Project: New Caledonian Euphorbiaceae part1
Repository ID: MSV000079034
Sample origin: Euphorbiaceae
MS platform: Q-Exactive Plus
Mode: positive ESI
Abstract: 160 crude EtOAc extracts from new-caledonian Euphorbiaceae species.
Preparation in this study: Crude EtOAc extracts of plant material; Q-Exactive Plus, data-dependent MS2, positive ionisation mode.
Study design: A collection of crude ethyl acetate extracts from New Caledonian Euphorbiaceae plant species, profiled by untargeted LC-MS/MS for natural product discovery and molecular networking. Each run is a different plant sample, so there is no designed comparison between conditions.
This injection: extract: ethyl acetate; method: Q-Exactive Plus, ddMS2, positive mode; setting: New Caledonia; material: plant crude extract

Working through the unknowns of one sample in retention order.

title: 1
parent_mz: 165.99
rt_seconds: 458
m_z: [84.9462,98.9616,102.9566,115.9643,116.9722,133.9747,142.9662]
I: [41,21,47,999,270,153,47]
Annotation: Likely inorganic or metal-containing ion. (p = 0.80)

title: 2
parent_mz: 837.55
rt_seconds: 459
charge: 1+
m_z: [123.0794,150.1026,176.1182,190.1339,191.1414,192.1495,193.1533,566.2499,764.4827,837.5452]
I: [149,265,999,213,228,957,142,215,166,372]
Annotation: Fragments with one fitting formula: 150.1026 C8H12N3+.

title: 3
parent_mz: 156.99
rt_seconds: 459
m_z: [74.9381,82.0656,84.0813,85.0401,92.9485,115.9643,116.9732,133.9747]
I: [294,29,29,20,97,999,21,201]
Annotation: Likely inorganic or metal-containing ion. (p = 0.80)

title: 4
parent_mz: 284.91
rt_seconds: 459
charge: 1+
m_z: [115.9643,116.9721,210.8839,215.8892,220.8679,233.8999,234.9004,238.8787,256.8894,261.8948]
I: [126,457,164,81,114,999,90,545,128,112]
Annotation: Likely inorganic or metal-containing ion. (p = 0.80)

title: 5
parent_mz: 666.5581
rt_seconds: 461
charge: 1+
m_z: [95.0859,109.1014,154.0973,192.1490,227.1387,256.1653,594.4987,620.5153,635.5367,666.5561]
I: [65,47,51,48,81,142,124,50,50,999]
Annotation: Fragments with one fitting formula: 154.0973 C7H12N3O+, 109.1014 C8H13+, 95.0859 C7H11+.

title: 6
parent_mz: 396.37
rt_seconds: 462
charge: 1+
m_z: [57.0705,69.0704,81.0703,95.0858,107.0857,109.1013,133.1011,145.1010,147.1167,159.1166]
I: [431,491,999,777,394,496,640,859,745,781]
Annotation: Best ion formula, uncertain: C29H47+. The selected precursor is its M+1 isotope peak. (p = 0.60)

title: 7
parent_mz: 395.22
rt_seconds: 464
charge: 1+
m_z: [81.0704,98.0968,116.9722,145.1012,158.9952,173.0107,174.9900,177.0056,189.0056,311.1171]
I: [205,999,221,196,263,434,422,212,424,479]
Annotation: Fragments with one fitting formula: 145.1012 C11H13+, 98.0968 C6H12N+, 81.0704 C6H9+.

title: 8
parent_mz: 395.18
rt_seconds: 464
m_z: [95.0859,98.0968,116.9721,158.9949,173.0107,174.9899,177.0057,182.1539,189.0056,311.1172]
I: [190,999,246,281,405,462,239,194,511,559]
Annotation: Fragments with one fitting formula: 98.0968 C6H12N+, 95.0859 C7H11+.

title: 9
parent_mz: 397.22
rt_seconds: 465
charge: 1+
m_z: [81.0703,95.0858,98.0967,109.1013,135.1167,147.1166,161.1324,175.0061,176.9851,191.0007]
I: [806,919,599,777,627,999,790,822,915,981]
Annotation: Fragments with one fitting formula: 161.1324 C12H17+, 147.1166 C11H15+, 135.1167 C10H15+, 109.1013 C8H13+, 98.0967 C6H12N+, 95.0858 C7H11+, 81.0703 C6H9+.

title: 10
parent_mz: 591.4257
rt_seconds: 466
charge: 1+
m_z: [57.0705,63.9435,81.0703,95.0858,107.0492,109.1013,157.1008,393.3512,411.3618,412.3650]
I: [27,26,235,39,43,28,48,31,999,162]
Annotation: Fragments with one fitting formula: 81.0703 C6H9+.

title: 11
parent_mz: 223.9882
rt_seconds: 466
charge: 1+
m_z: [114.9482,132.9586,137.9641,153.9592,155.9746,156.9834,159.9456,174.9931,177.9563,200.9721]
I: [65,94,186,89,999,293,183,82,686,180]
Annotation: Likely inorganic or metal-containing ion. (p = 0.80)

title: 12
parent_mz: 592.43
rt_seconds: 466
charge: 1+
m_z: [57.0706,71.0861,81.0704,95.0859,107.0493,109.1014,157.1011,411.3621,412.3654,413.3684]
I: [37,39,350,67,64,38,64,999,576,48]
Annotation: Best ion formula, uncertain: C35H59O7+. The selected precursor is its M+1 isotope peak. (p = 0.68)

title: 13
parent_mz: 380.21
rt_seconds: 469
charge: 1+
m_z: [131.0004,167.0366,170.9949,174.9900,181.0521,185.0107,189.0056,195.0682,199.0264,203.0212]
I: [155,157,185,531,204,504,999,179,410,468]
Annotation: Likely metal adduct ion. (p = 0.87)

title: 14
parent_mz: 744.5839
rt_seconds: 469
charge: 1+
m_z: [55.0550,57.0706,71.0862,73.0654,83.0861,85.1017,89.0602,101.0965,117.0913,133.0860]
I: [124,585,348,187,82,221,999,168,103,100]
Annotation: Fragments with one fitting formula: 133.0860 C6H13O3+, 117.0913 C6H13O2+, 101.0965 C6H13O+, 89.0602 C4H9O2+, 85.1017 C6H13+, 83.0861 C6H11+, 73.0654 C4H9O+, 71.0862 C5H11+, 57.0706 C4H9+, 55.0550 C4H7+. Possible markers: 89.0602 (polyethylene glycol unit).

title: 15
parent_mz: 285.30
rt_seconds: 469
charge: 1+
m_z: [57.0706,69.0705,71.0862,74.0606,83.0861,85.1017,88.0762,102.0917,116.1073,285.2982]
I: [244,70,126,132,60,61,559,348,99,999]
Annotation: Fragments with one fitting formula: 85.1017 C6H13+, 83.0861 C6H11+, 74.0606 C3H8NO+, 71.0862 C5H11+, 69.0705 C5H9+, 57.0706 C4H9+.

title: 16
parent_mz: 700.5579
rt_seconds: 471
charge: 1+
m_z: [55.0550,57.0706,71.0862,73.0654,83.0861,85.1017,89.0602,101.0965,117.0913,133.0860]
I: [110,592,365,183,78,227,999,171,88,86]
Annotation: Fragments with one fitting formula: 133.0860 C6H13O3+, 117.0913 C6H13O2+, 101.0965 C6H13O+, 89.0602 C4H9O2+, 85.1017 C6H13+, 83.0861 C6H11+, 73.0654 C4H9O+, 71.0862 C5H11+, 57.0706 C4H9+, 55.0550 C4H7+. Possible markers: 89.0602 (polyethylene glycol unit).

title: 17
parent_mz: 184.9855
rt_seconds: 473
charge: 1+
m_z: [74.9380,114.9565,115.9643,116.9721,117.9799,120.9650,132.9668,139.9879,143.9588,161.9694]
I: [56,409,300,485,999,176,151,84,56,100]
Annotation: Likely inorganic or metal-containing ion. (p = 0.80)

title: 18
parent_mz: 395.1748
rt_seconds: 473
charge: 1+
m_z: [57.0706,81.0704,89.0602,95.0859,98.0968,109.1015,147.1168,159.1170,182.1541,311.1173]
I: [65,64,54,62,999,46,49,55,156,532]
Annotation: Fragments with one fitting formula: 159.1170 C12H15+, 98.0968 C6H12N+, 95.0859 C7H11+, 89.0602 C4H9O2+, 81.0704 C6H9+, 57.0706 C4H9+.

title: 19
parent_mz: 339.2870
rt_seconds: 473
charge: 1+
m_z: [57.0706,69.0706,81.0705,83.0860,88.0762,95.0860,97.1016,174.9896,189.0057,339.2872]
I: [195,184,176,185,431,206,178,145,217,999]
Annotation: Fragments with one fitting formula: 97.1016 C7H13+, 95.0860 C7H11+, 88.0762 C4H10NO+, 83.0860 C6H11+, 81.0705 C6H9+, 69.0706 C5H9+, 57.0706 C4H9+.

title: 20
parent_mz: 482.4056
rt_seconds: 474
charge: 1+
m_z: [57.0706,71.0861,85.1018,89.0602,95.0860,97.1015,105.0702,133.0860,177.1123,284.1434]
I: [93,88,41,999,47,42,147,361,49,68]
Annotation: Fragments with one fitting formula: 105.0702 C8H9+, 89.0602 C4H9O2+, 71.0861 C5H11+, 57.0706 C4H9+. Possible markers: 89.0602 (polyethylene glycol unit).

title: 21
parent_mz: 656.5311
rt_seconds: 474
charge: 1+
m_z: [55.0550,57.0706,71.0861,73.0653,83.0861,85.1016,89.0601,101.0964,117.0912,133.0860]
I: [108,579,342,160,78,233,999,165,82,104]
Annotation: Fragments with one fitting formula: 117.0912 C6H13O2+, 101.0964 C6H13O+, 89.0601 C4H9O2+, 85.1016 C6H13+, 83.0861 C6H11+, 73.0653 C4H9O+, 71.0861 C5H11+, 57.0706 C4H9+, 55.0550 C4H7+. Possible markers: 89.0601 (polyethylene glycol unit).

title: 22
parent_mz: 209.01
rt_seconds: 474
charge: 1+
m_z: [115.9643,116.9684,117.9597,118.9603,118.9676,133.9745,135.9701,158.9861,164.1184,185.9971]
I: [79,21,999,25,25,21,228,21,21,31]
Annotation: Likely inorganic or metal-containing ion. (p = 0.80)

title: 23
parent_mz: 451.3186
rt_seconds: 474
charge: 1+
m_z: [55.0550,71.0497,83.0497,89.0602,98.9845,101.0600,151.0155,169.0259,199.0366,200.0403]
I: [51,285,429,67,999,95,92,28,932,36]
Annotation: Fragments with one fitting formula: 101.0600 C5H9O2+, 89.0602 C4H9O2+, 83.0497 C5H7O+, 71.0497 C4H7O+, 55.0550 C4H7+.

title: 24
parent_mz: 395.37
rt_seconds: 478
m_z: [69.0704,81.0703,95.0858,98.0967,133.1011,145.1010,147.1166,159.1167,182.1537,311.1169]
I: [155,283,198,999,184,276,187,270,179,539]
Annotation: Fragments with one fitting formula: 159.1167 C12H15+, 147.1166 C11H15+, 145.1010 C11H13+, 133.1011 C10H13+, 98.0967 C6H12N+, 95.0858 C7H11+, 81.0703 C6H9+, 69.0704 C5H9+.

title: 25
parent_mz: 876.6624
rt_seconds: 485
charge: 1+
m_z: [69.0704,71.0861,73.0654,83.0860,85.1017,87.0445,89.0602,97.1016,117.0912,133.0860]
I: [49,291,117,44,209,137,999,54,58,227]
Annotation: Fragments with one fitting formula: 117.0912 C6H13O2+, 97.1016 C7H13+, 89.0602 C4H9O2+, 87.0445 C4H7O2+, 85.1017 C6H13+, 73.0654 C4H9O+, 71.0861 C5H11+. Possible markers: 89.0602 (polyethylene glycol unit).

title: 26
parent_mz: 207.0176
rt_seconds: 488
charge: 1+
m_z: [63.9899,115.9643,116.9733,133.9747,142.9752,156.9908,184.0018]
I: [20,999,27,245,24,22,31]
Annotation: Likely inorganic or metal-containing ion. (p = 0.80)

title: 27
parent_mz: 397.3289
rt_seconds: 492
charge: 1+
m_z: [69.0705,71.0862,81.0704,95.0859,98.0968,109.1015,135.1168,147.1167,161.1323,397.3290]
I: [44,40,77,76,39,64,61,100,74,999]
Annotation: Fragments with one fitting formula: 161.1323 C12H17+, 147.1167 C11H15+, 135.1168 C10H15+, 109.1015 C8H13+, 98.0968 C6H12N+, 95.0859 C7H11+, 81.0704 C6H9+, 71.0862 C5H11+, 69.0705 C5H9+.

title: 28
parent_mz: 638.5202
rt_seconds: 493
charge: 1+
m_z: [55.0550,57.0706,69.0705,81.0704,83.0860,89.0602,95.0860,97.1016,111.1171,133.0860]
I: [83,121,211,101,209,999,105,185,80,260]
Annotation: Fragments with one fitting formula: 111.1171 C8H15+, 97.1016 C7H13+, 95.0860 C7H11+, 89.0602 C4H9O2+, 83.0860 C6H11+, 81.0704 C6H9+, 69.0705 C5H9+, 57.0706 C4H9+, 55.0550 C4H7+. Possible markers: 89.0602 (polyethylene glycol unit).

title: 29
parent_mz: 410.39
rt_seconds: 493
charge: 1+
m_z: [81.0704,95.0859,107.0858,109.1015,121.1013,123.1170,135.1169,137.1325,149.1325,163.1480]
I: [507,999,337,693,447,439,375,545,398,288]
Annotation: Fragments with one fitting formula: 163.1480 C12H19+, 149.1325 C11H17+, 137.1325 C10H17+, 135.1169 C10H15+, 123.1170 C9H15+, 121.1013 C9H13+, 109.1015 C8H13+, 107.0858 C8H11+, 95.0859 C7H11+, 81.0704 C6H9+.

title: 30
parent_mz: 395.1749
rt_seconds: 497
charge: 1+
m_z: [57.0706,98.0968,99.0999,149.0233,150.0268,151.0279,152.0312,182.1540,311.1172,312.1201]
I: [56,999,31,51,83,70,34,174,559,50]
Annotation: Fragments with one fitting formula: 98.0968 C6H12N+, 57.0706 C4H9+.

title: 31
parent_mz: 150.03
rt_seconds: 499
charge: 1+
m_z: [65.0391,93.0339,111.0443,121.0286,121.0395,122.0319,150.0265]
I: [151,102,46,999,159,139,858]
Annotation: Fragments with one fitting formula: 93.0339 C6H5O+.

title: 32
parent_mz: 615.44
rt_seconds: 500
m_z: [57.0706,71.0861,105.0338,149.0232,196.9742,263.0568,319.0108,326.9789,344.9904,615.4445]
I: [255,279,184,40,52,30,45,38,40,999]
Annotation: Fragments with one fitting formula: 71.0861 C5H11+, 57.0706 C4H9+.

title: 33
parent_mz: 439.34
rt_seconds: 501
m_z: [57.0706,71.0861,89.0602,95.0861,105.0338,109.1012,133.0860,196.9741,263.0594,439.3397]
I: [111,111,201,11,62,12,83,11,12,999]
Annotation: Fragments with one fitting formula: 109.1012 C8H13+, 95.0861 C7H11+, 89.0602 C4H9O2+, 71.0861 C5H11+, 57.0706 C4H9+. Possible markers: 89.0602 (polyethylene glycol unit).

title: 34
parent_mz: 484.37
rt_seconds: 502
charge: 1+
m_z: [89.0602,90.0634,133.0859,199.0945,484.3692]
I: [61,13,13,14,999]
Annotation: Best ion formula, uncertain: C26H52NaO6+. The selected precursor is its M+1 isotope peak. (p = 0.63)
